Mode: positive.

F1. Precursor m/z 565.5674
m/z 281.2946/19[C18H37N2+]  282.2780/100[C18H36NO+]  283.2826/21  299.3045/20[C18H39N2O+]  300.3060/6  309.3259/16[C20H41N2+]  310.3099/86[C20H40NO+]  311.3108/17  327.3361/24[C20H43N2O+]  328.3386/7  565.5726/5[C36H73N2O2+ precursor]
ID: [M+H]+ of C36H72N2O2; probably N-[2-(hexadecanoylamino)ethyl]octadecanamide, CCCCCCCCCCCCCCCCCC(=O)NCCNC(=O)CCCCCCCCCCCCCCC or a near isomer. Class: Fatty Acyls. Confidence 0.73. Eluted at 9.5 min.
Structure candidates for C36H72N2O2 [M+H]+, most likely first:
  N-[2-(hexadecanoylamino)ethyl]octadecanamide, CCCCCCCCCCCCCCCCCC(=O)NCCNC(=O)CCCCCCCCCCCCCCC 73%
  not listed 27%

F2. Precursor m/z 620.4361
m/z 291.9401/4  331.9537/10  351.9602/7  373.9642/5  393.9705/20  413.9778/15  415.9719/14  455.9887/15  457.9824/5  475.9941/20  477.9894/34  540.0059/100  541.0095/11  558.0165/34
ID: Ion formula probably C32H62NO10+. The call may need more than this one scan. Some main peaks are unassigned, so the spectrum may be mixed. Eluted at 6.7 min.

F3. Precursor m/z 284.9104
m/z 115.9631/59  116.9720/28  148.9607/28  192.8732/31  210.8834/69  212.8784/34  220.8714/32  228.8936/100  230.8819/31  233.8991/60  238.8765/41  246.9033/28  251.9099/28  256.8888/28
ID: Reads as inorganic or metal-containing ion. Confidence 0.80. Eluted at 11.0 min.

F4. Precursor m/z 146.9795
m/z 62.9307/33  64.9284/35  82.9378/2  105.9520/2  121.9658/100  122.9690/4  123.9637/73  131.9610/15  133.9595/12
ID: Reads as inorganic or metal-containing ion. Confidence 0.80. Eluted at 12.1 min.

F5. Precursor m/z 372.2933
m/z 83.0847/5[C6H11+]  87.0272/6[C4H7S+]  95.0868/7  97.1003/5[C7H13+]  109.1013/5[C8H13+]  268.2994/100[C18H38N+ (loss of C3H4O2S)]  269.3039/18  283.2464/6  292.3021/5  326.2864/41[C20H40NS+ (loss of CH2O2)]  327.2881/9  355.2631/11  370.3014/6  372.2922/61[C21H42NO2S+ precursor]
ID: C21H42NO2S+; most likely C21H41NO2S as [M+H]+. No structure assigned. Class: Carboxylic acids and derivatives. This scan alone may not settle the call. Confidence 0.86. Eluted at 8.2 min.
Structure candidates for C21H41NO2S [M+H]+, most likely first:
  CCCCCCCCCCCCCCCCCC1NC(C(=O)O)CS1 (in silico) 12%
  CCCCCCCCCCCCCC=CCCCNC(CS)C(=O)O (in silico) 4%
  not listed 84%

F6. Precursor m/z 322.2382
m/z 122.0590/4[C7H8NO+]  123.0682/4  136.0767/6  137.0828/2  179.1281/7  262.2160/9[C17H28NO+ (loss of C2H4O2)]  263.2191/2  290.2109/57[C18H28NO2+ (loss of CH4O)]  291.2170/12  304.2255/3  322.2372/100[C19H32NO3+ precursor]
ID: [M+H]+ of C19H31NO3; a weak lead is methyl 12-(5-hydroxy-6-methyl-2-pyridinyl)dodecanoate, COC(=O)CCCCCCCCCCCc1ccc(O)c(C)n1 or something close to it. Confidence 0.51. Eluted at 4.8 min.
Structure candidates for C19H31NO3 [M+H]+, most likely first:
  methyl 12-(5-hydroxy-6-methyl-2-pyridinyl)dodecanoate, COC(=O)CCCCCCCCCCCc1ccc(O)c(C)n1 27%
  not listed 73%

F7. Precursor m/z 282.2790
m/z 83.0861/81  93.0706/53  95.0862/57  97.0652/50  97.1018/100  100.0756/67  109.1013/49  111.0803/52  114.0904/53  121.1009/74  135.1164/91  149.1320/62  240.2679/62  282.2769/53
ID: Mass differences fit C2H2O to 240.2679. Fragments with one fitting formula: 111.0803 C7H11O+, 109.1013 C8H13+, 100.0756 C5H10NO+, 97.0652 C6H9O+, 83.0861 C6H11+. Eluted at 8.0 min.

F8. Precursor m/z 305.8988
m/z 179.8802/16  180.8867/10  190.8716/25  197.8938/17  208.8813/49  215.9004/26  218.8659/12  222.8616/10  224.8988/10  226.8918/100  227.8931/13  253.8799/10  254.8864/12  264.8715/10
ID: Reads as inorganic or metal-containing ion. Confidence 0.80. Eluted at 12.3 min.

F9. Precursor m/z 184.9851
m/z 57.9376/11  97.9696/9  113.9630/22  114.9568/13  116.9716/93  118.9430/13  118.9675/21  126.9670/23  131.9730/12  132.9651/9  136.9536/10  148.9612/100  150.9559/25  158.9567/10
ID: Reads as inorganic or metal-containing ion. Confidence 0.80. Eluted at 12.3 min.

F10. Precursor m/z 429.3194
m/z 109.1005/5[C8H13+]  137.0954/8[C9H13O+]  163.0741/8  165.0904/100[C10H13O2+]  166.0949/5  205.1206/6  309.2841/4  355.2192/5  371.1888/14  373.2250/6  429.3192/92[C24H45O6+ precursor]
ID: Ion formula probably C24H45O6+. This scan alone may not settle the call. Confidence 0.69. Eluted at 7.4 min.

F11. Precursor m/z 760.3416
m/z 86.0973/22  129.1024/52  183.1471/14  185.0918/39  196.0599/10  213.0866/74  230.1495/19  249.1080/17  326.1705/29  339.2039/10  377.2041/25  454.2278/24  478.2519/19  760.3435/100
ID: Fragments with one fitting formula: 129.1024 C6H13N2O+. Eluted at 2.5 min.

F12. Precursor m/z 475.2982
m/z 251.0460/94[C12H12O4P+]  252.0486/12  307.1103/100[C16H20O4P+ (loss of C12H24)]  308.1149/22  311.1899/4  363.1736/72  364.1724/24
ID: C28H44O4P+; most likely C28H43O4P as [M+H]+. No structure assigned. Class: Organic phosphoric acids and derivatives. Confidence 0.90. Eluted at 7.9 min.
Structure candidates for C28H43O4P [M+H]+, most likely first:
  bis(2,4-ditert-butylphenyl) hydrogen phosphate, CC(C)(C)c1ccc(OP(=O)(O)Oc2ccc(C(C)(C)C)cc2C(C)(C)C)c(C(C)(C)C)c1 30%
  bis(2,6-ditert-butylphenyl) hydrogen phosphate, CC(C)(C)c1cccc(C(C)(C)C)c1OP(=O)(O)Oc1c(C(C)(C)C)cccc1C(C)(C)C 7%
  CC(C)(C)CC(C)(C)c1ccc(OP(=O)(O)Oc2ccc(C(C)(C)CC(C)(C)C)cc2)cc1 4%
  bis(3,5-ditert-butylphenyl) hydrogen phosphate, CC(C)(C)c1cc(OP(=O)(O)Oc2cc(C(C)(C)C)cc(C(C)(C)C)c2)cc(C(C)(C)C)c1 3%
  not listed 56%

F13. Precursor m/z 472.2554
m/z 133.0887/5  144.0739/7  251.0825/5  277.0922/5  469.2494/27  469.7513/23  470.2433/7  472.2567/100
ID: Ion formula probably C24H34N5O5+. Another ion of the same compound would help confirm this. Eluted at 3.8 min.

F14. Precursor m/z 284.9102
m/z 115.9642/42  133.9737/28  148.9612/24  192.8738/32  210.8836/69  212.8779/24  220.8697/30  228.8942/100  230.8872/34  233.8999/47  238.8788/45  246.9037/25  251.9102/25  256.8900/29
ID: Reads as inorganic or metal-containing ion. Confidence 0.80. Eluted at 10.5 min.

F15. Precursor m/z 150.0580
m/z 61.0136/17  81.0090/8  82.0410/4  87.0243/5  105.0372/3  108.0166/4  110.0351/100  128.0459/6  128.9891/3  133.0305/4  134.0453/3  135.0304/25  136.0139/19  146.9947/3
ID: Ion formula probably C5H12NO2S+. Some main peaks are unassigned, so the spectrum may be mixed. Eluted at 0.3 min.

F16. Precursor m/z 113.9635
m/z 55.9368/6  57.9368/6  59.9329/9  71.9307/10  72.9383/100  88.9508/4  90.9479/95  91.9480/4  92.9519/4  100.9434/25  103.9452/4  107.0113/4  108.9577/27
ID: Reads as iron adduct ion (FeC2H4NO+). Confidence 0.97. Eluted at 12.3 min.

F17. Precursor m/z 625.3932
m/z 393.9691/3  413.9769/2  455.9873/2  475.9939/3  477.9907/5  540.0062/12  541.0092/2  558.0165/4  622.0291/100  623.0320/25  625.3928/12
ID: Ion formula probably C34H57O10+. The call may need more than this one scan. Some main peaks are unassigned, so the spectrum may be mixed. Eluted at 6.7 min.

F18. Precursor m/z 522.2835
m/z 88.0396/7[C3H6NO2+]  123.1182/6  137.1317/7[C10H17+]  173.0196/15  234.9945/5  263.2381/12  337.2727/100[C21H37O3+ (loss of C3H8NO6P)]  338.2769/21  350.2731/6  351.2676/7
ID: Likely the lipid LPS 18:2 (C24H44NO9P, [M+H]+). Confidence 0.70. Eluted at 6.2 min.

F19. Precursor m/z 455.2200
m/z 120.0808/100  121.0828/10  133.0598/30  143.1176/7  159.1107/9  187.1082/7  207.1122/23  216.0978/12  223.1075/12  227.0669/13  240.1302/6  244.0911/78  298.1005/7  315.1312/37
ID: Fragments with one fitting formula: 143.1176 C7H15N2O+, 120.0808 C8H10N+. Eluted at 3.3 min.

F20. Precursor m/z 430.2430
m/z 102.0922/5[C5H12NO+]  115.0380/9[C5H7O3+ (*C(=O)CCC(=O)OC)]  123.1160/22[C9H15+]  159.0647/25[C7H11O4+ (*CCOC(=O)CCC(=O)OC)]  176.0954/7  216.1225/100[C10H18NO4+]  217.1293/8  430.2474/12[C21H36NO8+ precursor]
ID: [M+H]+ of C21H35NO8, probably COC(=O)CCC(=O)OCCN1C(C)(C)CC(OC(=O)CCC(=O)OC)CC1(C)C. Class: Carboxylic acids and derivatives. Confidence 0.78. Eluted at 3.4 min.
Structure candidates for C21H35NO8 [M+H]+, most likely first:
  COC(=O)CCC(=O)OCCN1C(C)(C)CC(OC(=O)CCC(=O)OC)CC1(C)C 78%
  not listed 22%

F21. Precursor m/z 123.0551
m/z 78.0348/35[C5H4N+ (loss of CH3NO)]  79.0398/2  80.0504/100[C5H6N+ (loss of HNCO)]  81.0543/8  96.0442/34[C5H6NO+ (loss of HCN)]  97.0488/2  105.0442/4  106.0294/3  111.0324/8  123.0553/66[C6H7N2O+ precursor]
ID: [M+H]+ of C6H6N2O, probably Nicotinamide, NC(=O)c1cccnc1. Class: Pyridines and derivatives. This scan alone may not settle the call. Confidence 0.85. Eluted at 0.3 min.
Structure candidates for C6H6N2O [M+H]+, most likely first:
  Nicotinamide, NC(=O)c1cccnc1 85%
  not listed 15%

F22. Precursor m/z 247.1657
m/z 83.0617/3  107.0601/9[C6H7N2+ (loss of C6H12N4)]  124.0864/100[C6H10N3+ (loss of C6H9N3)]  125.0901/10  148.0860/24[C8H10N3+ (loss of C4H9N3)]  165.1111/10  189.1138/3  230.1382/2
ID: Ion formula probably C12H19N6+. Confidence 0.74. Eluted at 12.2 min.

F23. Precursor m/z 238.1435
m/z 91.0553/5  109.0653/6[C7H9O+ (loss of C6H11NO2)]  119.0837/6  121.0878/5  136.1129/22[C9H14N+ (loss of C4H6O3)]  137.1158/4  148.0750/17[C9H10NO+ (loss of C4H10O2)]  150.1273/8[C10H16N+ (loss of C3H4O3)]  178.1216/100[C11H16NO+ (loss of C2H4O2)]  179.1262/9  238.1424/9[C13H20NO3+ precursor]
ID: C13H20NO3+; most likely C13H19NO3 as [M+H]+. No structure assigned. This scan alone may not settle the call. Confidence 0.82. Eluted at 5.0 min.

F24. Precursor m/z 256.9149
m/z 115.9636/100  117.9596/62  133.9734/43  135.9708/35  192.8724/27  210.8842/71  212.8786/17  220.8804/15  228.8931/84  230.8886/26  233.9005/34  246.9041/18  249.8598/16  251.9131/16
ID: Reads as inorganic or metal-containing ion. Confidence 0.80. Eluted at 12.2 min.

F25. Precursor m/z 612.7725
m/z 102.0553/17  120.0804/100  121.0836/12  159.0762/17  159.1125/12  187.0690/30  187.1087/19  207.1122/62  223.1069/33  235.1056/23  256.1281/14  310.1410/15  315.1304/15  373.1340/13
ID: Fragments with one fitting formula: 159.1125 C7H15N2O2+, 159.0762 C6H11N2O3+, 120.0804 C8H10N+, 102.0553 C4H8NO2+. Eluted at 3.3 min.

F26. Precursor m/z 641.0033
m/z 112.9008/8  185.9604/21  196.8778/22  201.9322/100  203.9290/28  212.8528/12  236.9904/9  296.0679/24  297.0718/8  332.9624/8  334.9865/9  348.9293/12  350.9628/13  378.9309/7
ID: Reads as inorganic or metal-containing ion. Confidence 0.80. Eluted at 0.2 min.

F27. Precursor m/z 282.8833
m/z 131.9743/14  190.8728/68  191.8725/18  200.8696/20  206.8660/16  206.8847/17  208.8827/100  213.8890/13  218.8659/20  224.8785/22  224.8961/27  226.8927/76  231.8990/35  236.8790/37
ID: Reads as inorganic or metal-containing ion. Confidence 0.80. Eluted at 12.3 min.

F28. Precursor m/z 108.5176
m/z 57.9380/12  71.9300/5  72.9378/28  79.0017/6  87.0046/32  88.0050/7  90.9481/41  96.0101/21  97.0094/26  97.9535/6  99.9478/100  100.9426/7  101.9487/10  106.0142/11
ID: Reads as inorganic or metal-containing ion. This scan alone may not settle the call. Confidence 0.73. Eluted at 12.3 min.

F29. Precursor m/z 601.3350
m/z 98.9865/3  109.0305/2  155.0107/10[C3H8O5P+]  173.0203/3  261.0358/5[C6H14O9P+]  267.2648/2  335.0709/3  341.3052/100[C21H41O3+]  342.3087/23  343.3113/4
ID: Likely the lipid LPI 18:0 (C27H53O12P, [M+H]+). Confidence 0.78. Eluted at 6.9 min.

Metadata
Organism: Mus musculus
MS platform: impact
Preparation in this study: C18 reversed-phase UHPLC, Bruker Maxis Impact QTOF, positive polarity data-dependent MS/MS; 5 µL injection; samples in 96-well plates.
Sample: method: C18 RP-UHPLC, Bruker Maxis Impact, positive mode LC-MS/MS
Tags: GNPS, Metabolomics, mus musculus
